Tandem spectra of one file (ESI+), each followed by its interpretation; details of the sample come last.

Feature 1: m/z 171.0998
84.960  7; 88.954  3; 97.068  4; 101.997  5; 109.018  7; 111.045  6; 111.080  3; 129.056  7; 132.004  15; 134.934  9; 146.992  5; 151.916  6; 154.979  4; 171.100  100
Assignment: Composition C7H16NaO3+; not identified further. Another ion of the same compound would help confirm this. Eluted at 205 s.

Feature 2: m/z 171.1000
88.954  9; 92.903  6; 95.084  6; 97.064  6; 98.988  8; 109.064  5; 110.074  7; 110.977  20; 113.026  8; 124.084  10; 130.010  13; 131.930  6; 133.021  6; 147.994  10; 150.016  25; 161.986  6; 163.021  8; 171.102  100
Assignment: Composition C7H16NaO3+; not identified further. Another ion of the same compound would help confirm this. Eluted at 208 s.

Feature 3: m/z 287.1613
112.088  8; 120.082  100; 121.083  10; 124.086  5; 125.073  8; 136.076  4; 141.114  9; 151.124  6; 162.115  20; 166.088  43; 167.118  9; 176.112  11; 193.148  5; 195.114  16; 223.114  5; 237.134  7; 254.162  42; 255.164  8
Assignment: Formula candidates: C13H23N2O5+ (score 0.21, explains 66%). Fragments with one fitting formula: 151.124 C9H15N2+, 125.073 C6H9N2O+, 120.082 C8H10N+. Eluted at 210 s.

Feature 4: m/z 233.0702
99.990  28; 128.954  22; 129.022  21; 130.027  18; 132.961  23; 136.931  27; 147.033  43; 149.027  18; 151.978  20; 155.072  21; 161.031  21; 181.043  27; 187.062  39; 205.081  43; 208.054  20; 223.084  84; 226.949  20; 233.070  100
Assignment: Tentative composition C15H9N2O+. A better scan would help confirm this. Some main peaks are unassigned, so the spectrum may be mixed. Eluted at 210 s.

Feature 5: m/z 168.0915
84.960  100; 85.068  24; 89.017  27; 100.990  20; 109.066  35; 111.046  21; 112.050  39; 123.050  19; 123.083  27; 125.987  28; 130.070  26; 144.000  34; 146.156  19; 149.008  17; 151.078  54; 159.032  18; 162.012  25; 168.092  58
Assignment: Fragments with one fitting formula: 111.046 C6H7O2+. Eluted at 212 s.

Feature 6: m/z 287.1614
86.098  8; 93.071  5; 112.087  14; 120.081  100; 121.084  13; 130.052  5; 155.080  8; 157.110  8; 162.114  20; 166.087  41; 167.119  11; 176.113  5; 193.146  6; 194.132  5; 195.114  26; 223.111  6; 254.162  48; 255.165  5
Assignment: Formula candidates: C13H23N2O5+ (score 0.20, explains 77%). Fragments with one fitting formula: 86.098 C5H12N+. Eluted at 212 s.

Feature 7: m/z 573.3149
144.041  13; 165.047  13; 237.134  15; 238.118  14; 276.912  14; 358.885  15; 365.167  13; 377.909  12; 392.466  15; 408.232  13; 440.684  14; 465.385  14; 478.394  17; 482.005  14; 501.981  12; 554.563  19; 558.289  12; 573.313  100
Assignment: Tentative composition C27H41N8O6+. A better scan would help confirm this. Some main peaks are unassigned, so the spectrum may be mixed. Eluted at 213 s.

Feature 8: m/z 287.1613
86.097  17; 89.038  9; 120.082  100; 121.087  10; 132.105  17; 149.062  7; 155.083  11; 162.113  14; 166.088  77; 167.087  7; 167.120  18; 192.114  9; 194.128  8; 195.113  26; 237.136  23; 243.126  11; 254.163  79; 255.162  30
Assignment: Formula candidates: C13H23N2O5+ (score 0.21, explains 80%). Fragments with one fitting formula: 167.120 C9H15N2O+, 120.082 C8H10N+, 86.097 C5H12N+. Eluted at 213 s.

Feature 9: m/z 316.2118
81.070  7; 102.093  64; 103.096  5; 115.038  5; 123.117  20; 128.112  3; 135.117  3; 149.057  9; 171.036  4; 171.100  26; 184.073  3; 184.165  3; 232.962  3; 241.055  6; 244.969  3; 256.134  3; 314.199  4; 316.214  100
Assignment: Tentative composition C16H30NO5+. A better scan would help confirm this. Eluted at 214 s.
Fragment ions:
  316.214 C16H30NO5+ precursor
  135.117 C10H15+
  123.117 C9H15+
  102.093 C5H12NO+
  81.070 C6H9+
Structure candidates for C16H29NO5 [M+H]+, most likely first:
  COC(=O)CCC(=O)OCCN1C(C)(C)CC(O)CC1(C)C (0.28)
  something else (0.72)

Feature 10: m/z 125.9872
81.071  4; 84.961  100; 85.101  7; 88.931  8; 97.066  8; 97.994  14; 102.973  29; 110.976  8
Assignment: Likely inorganic or metal-containing ion. A better scan would help confirm this. Eluted at 214 s.

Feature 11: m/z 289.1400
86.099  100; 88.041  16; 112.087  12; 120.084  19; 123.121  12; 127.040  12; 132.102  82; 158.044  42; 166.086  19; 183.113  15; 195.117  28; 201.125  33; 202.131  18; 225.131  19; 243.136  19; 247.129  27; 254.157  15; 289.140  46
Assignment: Tentative composition C12H21N2O6+. Likely class: Carboxylic acids and derivatives. Eluted at 216 s.
Fragment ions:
  289.140 C12H21N2O6+ precursor
  247.129 C10H19N2O5+ (loss of C2H2O)
  243.136 C11H19N2O4+ (loss of CH2O2)
  201.125 C9H17N2O3+ (loss of C3H4O3)
  183.113 C9H15N2O2+
  166.086 C9H12NO2+
  158.044 C6H8NO4+
  132.102 C6H14NO2+
  127.040 C6H7O3+
  88.041 C3H6NO2+

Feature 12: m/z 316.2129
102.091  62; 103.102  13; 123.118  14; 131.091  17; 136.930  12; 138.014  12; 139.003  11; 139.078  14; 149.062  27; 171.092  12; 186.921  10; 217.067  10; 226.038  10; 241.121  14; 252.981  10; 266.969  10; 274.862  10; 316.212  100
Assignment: Tentative composition C16H30NO5+. A better scan would help confirm this. Eluted at 216 s.

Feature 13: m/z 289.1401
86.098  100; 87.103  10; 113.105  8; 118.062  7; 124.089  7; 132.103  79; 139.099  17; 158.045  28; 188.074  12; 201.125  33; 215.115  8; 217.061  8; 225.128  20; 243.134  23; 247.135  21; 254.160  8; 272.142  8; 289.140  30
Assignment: Tentative composition C12H21N2O6+. Likely class: Carboxylic acids and derivatives. Eluted at 218 s.
Fragment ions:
  289.140 C12H21N2O6+ precursor
  243.134 C11H19N2O4+ (loss of CH2O2)
  201.125 C9H17N2O3+ (loss of C3H4O3)
  158.045 C6H8NO4+
  132.103 C6H14NO2+
  86.098 C5H12N+

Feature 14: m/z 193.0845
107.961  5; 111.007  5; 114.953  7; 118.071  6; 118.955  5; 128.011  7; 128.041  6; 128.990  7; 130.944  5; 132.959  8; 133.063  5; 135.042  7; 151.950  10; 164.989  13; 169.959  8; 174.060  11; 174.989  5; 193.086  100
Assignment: Likely inorganic or metal-containing ion. A better scan would help confirm this. Eluted at 221 s.

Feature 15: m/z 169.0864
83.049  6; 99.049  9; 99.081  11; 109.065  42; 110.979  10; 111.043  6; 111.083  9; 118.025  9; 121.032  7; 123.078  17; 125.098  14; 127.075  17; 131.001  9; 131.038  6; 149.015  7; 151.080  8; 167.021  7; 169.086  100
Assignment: Likely formula C9H12O3 ([M+H]+, ion C9H13O3+). Eluted at 221 s.

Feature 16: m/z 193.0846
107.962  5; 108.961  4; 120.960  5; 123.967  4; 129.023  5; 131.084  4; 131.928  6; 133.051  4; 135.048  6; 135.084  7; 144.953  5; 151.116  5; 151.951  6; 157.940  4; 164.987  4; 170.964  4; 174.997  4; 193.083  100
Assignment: Likely inorganic or metal-containing ion. A better scan would help confirm this. Eluted at 222 s.

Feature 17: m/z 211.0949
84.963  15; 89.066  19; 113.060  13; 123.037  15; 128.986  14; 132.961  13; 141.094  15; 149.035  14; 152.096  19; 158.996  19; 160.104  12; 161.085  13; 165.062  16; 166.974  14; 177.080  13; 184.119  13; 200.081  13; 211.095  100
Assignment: Tentative composition C9H16NaO4+. A better scan would help confirm this. Some main peaks are unassigned, so the spectrum may be mixed. Eluted at 222 s.

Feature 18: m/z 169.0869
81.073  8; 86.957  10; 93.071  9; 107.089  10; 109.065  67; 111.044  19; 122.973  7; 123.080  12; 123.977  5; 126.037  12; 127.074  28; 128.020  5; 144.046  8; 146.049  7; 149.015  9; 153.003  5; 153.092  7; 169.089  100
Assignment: Mass differences fit C2H4O2 to 109.065. Fragments with one fitting formula: 93.071 C7H9+. Eluted at 224 s.

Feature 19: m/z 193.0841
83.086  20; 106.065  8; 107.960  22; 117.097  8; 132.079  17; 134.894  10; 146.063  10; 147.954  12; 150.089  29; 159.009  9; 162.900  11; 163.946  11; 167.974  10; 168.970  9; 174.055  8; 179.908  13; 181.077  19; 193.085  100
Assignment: Composition C9H14NaO3+; not identified further. Another ion of the same compound would help confirm this. Eluted at 225 s.

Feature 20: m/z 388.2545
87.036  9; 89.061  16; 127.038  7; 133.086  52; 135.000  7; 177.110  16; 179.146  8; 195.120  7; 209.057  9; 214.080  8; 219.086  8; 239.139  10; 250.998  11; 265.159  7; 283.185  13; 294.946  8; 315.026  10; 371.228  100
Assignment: Likely Octaethylene glycol, OCCOCCOCCOCCOCCOCCOCCOCCO (C16H34O9, [M+NH4]+). A better scan would help confirm this. Eluted at 226 s.
Fragment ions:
  371.228 C16H35O9+ (loss of NH3)
  133.086 C6H13O3+
  89.061 C4H9O2+
Structure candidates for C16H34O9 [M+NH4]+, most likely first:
  Octaethylene glycol, OCCOCCOCCOCCOCCOCCOCCOCCO (0.79)
  something else (0.21)

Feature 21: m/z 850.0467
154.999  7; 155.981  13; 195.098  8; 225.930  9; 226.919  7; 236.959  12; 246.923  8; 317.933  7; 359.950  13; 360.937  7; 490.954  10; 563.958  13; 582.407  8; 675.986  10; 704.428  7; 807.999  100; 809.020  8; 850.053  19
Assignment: Mass differences fit C3H6 to 807.999. Eluted at 233 s.

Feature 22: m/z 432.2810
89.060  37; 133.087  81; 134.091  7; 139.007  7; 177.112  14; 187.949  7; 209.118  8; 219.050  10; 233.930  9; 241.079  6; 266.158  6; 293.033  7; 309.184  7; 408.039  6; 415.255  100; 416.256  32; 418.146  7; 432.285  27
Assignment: Tentative composition C18H42NO10+. Another ion of the same compound would help confirm this. Eluted at 235 s.
Fragment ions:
  432.285 C18H42NO10+ precursor
  415.255 C18H39O10+ (loss of NH3)
  219.050 C8H11O7+
  209.118 C12H17O3+
  177.112 C8H17O4+
  133.087 C6H13O3+
  89.060 C4H9O2+

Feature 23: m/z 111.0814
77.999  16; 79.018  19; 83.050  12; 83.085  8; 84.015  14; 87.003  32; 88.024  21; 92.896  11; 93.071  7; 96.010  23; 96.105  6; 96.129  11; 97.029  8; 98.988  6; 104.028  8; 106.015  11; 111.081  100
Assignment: Tentative composition C7H11O+. Possibly formed in the source. Some main peaks are unassigned, so the spectrum may be mixed. Eluted at 237 s.

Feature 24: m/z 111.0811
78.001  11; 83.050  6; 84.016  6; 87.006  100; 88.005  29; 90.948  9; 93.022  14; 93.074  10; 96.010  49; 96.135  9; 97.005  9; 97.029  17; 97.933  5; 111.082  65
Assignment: Tentative composition C7H11O+. Possibly formed in the source. Some main peaks are unassigned, so the spectrum may be mixed. Eluted at 238 s.

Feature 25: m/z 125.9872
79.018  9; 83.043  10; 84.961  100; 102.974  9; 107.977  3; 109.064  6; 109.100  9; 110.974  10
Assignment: Likely inorganic or metal-containing ion. Eluted at 239 s.

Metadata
Species: Mus musculus
Acquired on: maXis 4G
Extract: methanol
Dose: undiluted
Setting: germ-free
Material: peripheral blood plasma
Data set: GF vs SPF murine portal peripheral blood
